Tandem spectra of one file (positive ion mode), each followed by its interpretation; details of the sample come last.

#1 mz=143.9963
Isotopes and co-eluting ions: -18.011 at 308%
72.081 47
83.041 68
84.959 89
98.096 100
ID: Reads as inorganic or metal-containing ion. A better scan would help confirm this. Eluted at 11.9 min. Collision energy 35.

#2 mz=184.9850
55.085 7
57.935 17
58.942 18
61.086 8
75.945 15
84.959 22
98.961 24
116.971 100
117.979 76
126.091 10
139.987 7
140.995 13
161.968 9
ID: Reads as inorganic or metal-containing ion. Eluted at 12.0 min. Collision energy 35.

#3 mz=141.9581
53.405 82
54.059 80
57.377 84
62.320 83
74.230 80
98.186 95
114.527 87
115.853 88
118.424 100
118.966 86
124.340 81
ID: Reads as inorganic or metal-containing ion. A better scan would help confirm this. Eluted at 11.9 min. Collision energy 35.

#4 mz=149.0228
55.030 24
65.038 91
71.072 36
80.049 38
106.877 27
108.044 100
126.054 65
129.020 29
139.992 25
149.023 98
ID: Ion formula probably C8H5O3+. Some main peaks are unassigned, so the spectrum may be mixed. The spectrum may be mixed. Eluted at 11.9 min. Collision energy 35.

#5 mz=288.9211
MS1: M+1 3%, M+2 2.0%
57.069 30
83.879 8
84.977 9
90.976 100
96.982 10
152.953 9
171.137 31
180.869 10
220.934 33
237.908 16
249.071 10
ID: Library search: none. Formula: undetermined. Eluted at 12.2 min. Collision energy 35.

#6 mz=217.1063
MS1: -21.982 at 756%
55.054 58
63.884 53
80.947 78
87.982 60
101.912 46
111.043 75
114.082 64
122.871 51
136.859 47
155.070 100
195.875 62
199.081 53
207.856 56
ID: Ion formula probably C10H17O5+. A better scan would help confirm this. Some main peaks are unassigned, so the spectrum may be mixed. Eluted at 12.2 min. Collision energy 35.

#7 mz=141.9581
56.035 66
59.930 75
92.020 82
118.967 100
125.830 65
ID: Reads as inorganic or metal-containing ion. Eluted at 12.0 min. Collision energy 35.

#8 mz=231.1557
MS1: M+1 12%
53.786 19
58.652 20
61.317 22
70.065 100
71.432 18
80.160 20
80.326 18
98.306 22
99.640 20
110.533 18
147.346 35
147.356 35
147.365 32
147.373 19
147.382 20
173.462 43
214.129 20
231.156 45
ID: Ion formula probably C8H19N6O2+. Some main peaks are unassigned, so the spectrum may be mixed. Eluted at 12.1 min. Collision energy 35.

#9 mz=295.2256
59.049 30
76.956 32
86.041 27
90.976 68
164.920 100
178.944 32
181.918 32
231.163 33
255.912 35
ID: Composition C18H31O3+; not identified further. A better scan would help confirm this. Some main peaks are unassigned, so the spectrum may be mixed. The spectrum may be mixed. Eluted at 11.9 min. Collision energy 35.

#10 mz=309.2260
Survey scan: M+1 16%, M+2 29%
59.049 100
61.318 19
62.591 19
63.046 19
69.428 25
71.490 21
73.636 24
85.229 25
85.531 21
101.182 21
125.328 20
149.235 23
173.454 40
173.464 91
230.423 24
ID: Ion formula probably C15H33O6+. A better scan would help confirm this. Some main peaks are unassigned, so the spectrum may be mixed. Eluted at 12.0 min. Collision energy 35.

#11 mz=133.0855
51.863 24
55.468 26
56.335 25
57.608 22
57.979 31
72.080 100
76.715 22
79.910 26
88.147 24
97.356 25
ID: C6H13O3+; most likely C6H12O3 as [M+H]+. No structure assigned. Some main peaks are unassigned, so the spectrum may be mixed. Eluted at 12.2 min. Collision energy 35.

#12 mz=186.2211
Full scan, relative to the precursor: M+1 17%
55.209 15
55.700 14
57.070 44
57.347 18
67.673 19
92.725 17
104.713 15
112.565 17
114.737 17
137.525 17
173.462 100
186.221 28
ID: Composition C12H28N+; not identified further. A better scan would help confirm this. Some main peaks are unassigned, so the spectrum may be mixed. Eluted at 11.9 min. Collision energy 35.

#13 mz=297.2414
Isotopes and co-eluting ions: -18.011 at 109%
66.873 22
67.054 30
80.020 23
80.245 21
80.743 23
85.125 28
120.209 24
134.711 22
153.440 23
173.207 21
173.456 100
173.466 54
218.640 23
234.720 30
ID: Ion formula probably C18H33O3+. Some main peaks are unassigned, so the spectrum may be mixed. Eluted at 11.9 min. Collision energy 35.

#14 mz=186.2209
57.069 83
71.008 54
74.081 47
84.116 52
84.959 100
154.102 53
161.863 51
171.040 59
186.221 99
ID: Ion formula probably C12H28N+. Some main peaks are unassigned, so the spectrum may be mixed. Eluted at 12.1 min. Collision energy 35.

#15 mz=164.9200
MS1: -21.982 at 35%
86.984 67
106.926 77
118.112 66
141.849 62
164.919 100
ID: Reads as inorganic or metal-containing ion. Eluted at 11.9 min. Collision energy 35.

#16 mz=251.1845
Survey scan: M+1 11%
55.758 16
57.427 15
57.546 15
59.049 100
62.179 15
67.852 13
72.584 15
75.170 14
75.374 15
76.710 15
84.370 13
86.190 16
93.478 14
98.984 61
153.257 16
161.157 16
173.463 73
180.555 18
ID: Ion formula probably C12H27O5+. Some main peaks are unassigned, so the spectrum may be mixed. Eluted at 12.1 min. Collision energy 35.

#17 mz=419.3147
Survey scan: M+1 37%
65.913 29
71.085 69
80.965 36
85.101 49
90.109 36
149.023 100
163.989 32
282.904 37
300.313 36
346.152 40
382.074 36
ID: [M+H]+ of C26H42O4; best candidate, uncertain: Maxacalcitol, C=C1C(=CC=C2CCCC3(C)C2CCC3C(C)OCCC(C)(C)O)CC(O)CC1O. Some main peaks are unassigned, so the spectrum may be mixed. Eluted at 12.2 min. Collision energy 35.

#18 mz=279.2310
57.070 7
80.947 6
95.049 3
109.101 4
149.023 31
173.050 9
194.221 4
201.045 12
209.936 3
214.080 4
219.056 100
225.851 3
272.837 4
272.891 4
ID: Ion formula probably C18H31O2+. This ion alone may not settle the call. Some main peaks are unassigned, so the spectrum may be mixed. The spectrum may be mixed. Eluted at 12.2 min. Collision energy 35.

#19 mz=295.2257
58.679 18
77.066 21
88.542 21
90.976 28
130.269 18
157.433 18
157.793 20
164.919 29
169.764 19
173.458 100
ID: Composition C18H31O3+; not identified further. A better scan would help confirm this. Some main peaks are unassigned, so the spectrum may be mixed. The spectrum may be mixed. Eluted at 12.0 min. Collision energy 35.

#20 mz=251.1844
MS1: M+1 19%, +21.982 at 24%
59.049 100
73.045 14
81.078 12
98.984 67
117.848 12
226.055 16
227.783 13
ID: Composition C12H27O5+; not identified further. A better scan would help confirm this. Some main peaks are unassigned, so the spectrum may be mixed. Eluted at 11.9 min. Collision energy 35.

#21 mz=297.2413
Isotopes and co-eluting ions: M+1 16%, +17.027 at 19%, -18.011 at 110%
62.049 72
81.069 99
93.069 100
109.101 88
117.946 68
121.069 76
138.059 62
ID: A weak lead: FA 18:2;O, C18H32O3, [M+H]+. Eluted at 12.1 min. Collision energy 35.
Peak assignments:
- m/z 81.069 C6H9+
- m/z 93.069 C7H9+
- m/z 109.101 C8H13+

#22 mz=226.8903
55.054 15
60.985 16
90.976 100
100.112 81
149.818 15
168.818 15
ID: Reads as inorganic or metal-containing ion. A better scan would help confirm this. The spectrum may be mixed. Eluted at 12.1 min. Collision energy 35.

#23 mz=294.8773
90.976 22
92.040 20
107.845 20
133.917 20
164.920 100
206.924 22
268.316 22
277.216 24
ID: Reads as inorganic or metal-containing ion. A better scan would help confirm this. The spectrum may be mixed. Eluted at 12.2 min. Collision energy 35.

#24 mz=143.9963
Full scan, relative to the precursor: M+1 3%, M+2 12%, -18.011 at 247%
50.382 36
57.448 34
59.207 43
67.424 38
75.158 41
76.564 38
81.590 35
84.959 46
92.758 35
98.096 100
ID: Reads as inorganic or metal-containing ion. A better scan would help confirm this. Eluted at 12.2 min. Collision energy 35.

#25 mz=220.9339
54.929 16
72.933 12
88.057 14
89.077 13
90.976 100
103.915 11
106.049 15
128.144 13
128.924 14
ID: Reads as inorganic or metal-containing ion. Eluted at 12.0 min. Collision energy 35.

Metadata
Mass spectrometer: Obitrap ID-X Tribrid
Method: HILIC, positive ESI, metabolomics
Run type: pooled QC
This injection: material: Bone
Title: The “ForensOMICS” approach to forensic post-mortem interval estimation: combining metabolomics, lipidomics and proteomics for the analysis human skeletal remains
